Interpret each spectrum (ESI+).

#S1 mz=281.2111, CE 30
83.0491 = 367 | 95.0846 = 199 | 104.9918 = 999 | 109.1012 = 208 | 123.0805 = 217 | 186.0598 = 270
Composition C17H29O3+; not identified further. A better scan would help confirm this. Much of the strong signal is not assigned to this ion. The spectrum may be mixed. Elutes at 106 s.

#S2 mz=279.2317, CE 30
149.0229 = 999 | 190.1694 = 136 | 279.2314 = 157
Composition C18H31O2+; not identified further. A better scan would help confirm this. Much of the strong signal is not assigned to this ion. The spectrum may be mixed. Elutes at 107 s.

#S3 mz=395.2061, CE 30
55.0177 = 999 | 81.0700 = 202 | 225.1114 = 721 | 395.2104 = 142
Ion formula probably C21H31O7+. The spectrum may be mixed. Elutes at 106 s.
Peaks:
55.0177 C3H3O+
81.0700 C6H9+
225.1114 C12H17O4+

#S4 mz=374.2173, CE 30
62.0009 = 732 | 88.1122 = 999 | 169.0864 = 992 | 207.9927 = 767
Ion formula probably C18H32NO7+. A better scan would help confirm this. Elutes at 107 s.
Peaks:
88.1122 C5H14N+
169.0864 C9H13O3+

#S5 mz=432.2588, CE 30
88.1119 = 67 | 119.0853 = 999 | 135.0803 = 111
Low-mass fragments fit 135.0803 C9H11O+, 119.0853 C9H11+, 88.1119 C5H14N+. No formula scored well. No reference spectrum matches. The spectrum may be mixed. Elutes at 107 s.

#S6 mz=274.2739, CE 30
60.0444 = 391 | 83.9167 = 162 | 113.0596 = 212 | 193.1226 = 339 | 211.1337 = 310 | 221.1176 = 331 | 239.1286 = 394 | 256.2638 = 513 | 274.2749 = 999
Ion formula probably C16H36NO2+. The spectrum may be mixed. Elutes at 106 s.

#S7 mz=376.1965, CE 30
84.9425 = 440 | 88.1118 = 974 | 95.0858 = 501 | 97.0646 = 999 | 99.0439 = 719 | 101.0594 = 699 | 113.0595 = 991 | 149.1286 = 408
Ion formula probably C17H30NO8+. The spectrum may be mixed. Elutes at 105 s.
Peaks:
95.0858 C7H11+
97.0646 C6H9O+
99.0439 C5H7O2+
101.0594 C5H9O2+
113.0595 C6H9O2+

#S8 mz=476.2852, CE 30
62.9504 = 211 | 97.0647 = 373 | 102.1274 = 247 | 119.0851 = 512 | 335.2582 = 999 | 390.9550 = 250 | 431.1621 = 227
Formula candidates: C23H42NO9+ (score 0.68, explains 66%). If C23H42NO9+: peaks explained: 335.2582 C21H35O3+, 119.0851 C9H11+, 97.0647 C6H9O+. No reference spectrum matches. The spectrum may be mixed. Elutes at 106 s.

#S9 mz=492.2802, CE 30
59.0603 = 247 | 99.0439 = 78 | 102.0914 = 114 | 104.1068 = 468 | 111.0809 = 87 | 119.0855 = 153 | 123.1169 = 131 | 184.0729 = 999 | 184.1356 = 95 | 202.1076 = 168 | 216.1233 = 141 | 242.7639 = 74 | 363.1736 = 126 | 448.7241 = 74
Low-mass fragments fit 123.1169 C9H15+, 119.0855 C9H11+, 104.1068 C5H14NO+, 102.0914 C5H12NO+, 99.0439 C5H7O2+, 59.0603 C2H7N2+. Possible markers: 104.1068 (choline). No formula scored well. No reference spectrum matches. The spectrum may be mixed. Elutes at 106 s.

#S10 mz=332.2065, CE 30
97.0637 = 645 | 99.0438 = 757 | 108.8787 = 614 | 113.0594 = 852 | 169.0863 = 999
Ion formula probably C16H30NO6+. Elutes at 107 s.
Peaks:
97.0637 C6H9O+
99.0438 C5H7O2+
113.0594 C6H9O2+
169.0863 C9H13O3+

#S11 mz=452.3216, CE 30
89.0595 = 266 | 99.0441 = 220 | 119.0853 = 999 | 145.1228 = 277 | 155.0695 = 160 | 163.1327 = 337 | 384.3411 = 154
[M+NH4]+ of C22H42O8; best candidate, uncertain: Bis[2-(2-butoxyethoxy)ethyl] hexandioate, CCCCOCCOCCOC(=O)CCCCC(=O)OCCOCCOCCCC. The spectrum may be mixed. Elutes at 106 s.
Ranked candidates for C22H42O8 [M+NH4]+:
Bis[2-(2-butoxyethoxy)ethyl] hexandioate, CCCCOCCOCCOC(=O)CCCCC(=O)OCCOCCOCCCC, p=59%
bis[2-(2-butoxyethoxy)ethyl] 2-methylpentanedioate, CCCCOCCOCCOC(=O)CCC(C)C(=O)OCCOCCOCCCC, p=4%
bis[2-[2-(2-methylpropoxy)ethoxy]ethyl] hexanedioate, CC(C)COCCOCCOC(=O)CCCCC(=O)OCCOCCOCC(C)C, p=4%
bis[2-(2-butoxyethoxy)ethyl] 2-propylpropanedioate, CCCCOCCOCCOC(=O)C(CCC)C(=O)OCCOCCOCCCC, p=3%
bis[2-(2-butoxyethoxy)ethyl] 3-methylpentanedioate, CCCCOCCOCCOC(=O)CC(C)CC(=O)OCCOCCOCCCC, p=3%
not listed, p=27%
Peaks:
89.0595 C4H9O2+
99.0441 C5H7O2+
119.0853 C9H11+
145.1228 C8H17O2+
155.0695 C8H11O3+
163.1327 C8H19O3+

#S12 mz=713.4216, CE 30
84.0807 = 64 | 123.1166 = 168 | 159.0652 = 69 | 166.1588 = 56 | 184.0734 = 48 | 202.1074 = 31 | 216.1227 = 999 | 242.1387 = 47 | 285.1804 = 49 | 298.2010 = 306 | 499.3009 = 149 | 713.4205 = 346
Ion formula probably C36H61N2O12+. Elutes at 106 s.
Peaks:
84.0807 C5H10N+
123.1166 C9H15+
159.0652 C7H11O4+
166.1588 C11H20N+
216.1227 C10H18NO4+
242.1387 C12H20NO4+
285.1804 C14H25N2O4+
298.2010 C16H28NO4+
499.3009 C25H43N2O8+
713.4205 C36H61N2O12+ (precursor)

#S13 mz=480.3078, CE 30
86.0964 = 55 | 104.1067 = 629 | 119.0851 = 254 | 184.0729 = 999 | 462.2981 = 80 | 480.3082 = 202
Tentatively the lipid LPC 15:1 (C23H46NO7P, [M+H]+). The spectrum may be mixed. Elutes at 107 s.
Peaks:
86.0964 C5H12N+
104.1067 C5H14NO+
119.0851 C9H11+
184.0729 C5H15NO4P+
462.2981 C23H45NO6P+
480.3082 C23H47NO7P+ (precursor)

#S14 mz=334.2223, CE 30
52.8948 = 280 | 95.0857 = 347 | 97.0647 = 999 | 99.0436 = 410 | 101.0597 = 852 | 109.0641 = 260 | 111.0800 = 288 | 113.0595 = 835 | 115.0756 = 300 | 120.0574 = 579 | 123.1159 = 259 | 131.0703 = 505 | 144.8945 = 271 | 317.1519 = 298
Ion formula probably C16H32NO6+. The spectrum may be mixed. Elutes at 107 s.
Peaks:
95.0857 C7H11+
97.0647 C6H9O+
99.0436 C5H7O2+
101.0597 C5H9O2+
109.0641 C7H9O+
111.0800 C7H11O+
113.0595 C6H9O2+
115.0756 C6H11O2+
120.0574 C8H8O+•
123.1159 C9H15+
131.0703 C6H11O3+

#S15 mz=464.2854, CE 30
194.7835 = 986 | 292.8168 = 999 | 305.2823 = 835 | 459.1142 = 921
Ion formula probably C22H42NO9+. This ion alone may not settle the call. Much of the strong signal is not assigned to this ion. Elutes at 107 s.

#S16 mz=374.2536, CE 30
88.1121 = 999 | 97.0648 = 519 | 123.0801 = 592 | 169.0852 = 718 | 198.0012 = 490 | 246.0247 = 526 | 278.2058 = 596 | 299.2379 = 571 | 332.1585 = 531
Ion formula probably C19H36NO6+. The spectrum may be mixed. Elutes at 105 s.
Peaks:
88.1121 C5H14N+
97.0648 C6H9O+
123.0801 C8H11O+
169.0852 C9H13O3+

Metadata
Sample origin: Caenorhabditis elegans
Acquired on: Thermo Orbitrap ID-X Tribrid
Sample metadata: material: whole worms (day 1 adults); time: day 1 adult; method: positive mode lipidomics, C18; medium: NGM plates with OP50, 51 mM NaCl; genotype: wild type; chromatography: Reversed phase; Thermo Accucore Vanquish C18+ UHPLC (100 x 2.1mm, 1.5um)
Title: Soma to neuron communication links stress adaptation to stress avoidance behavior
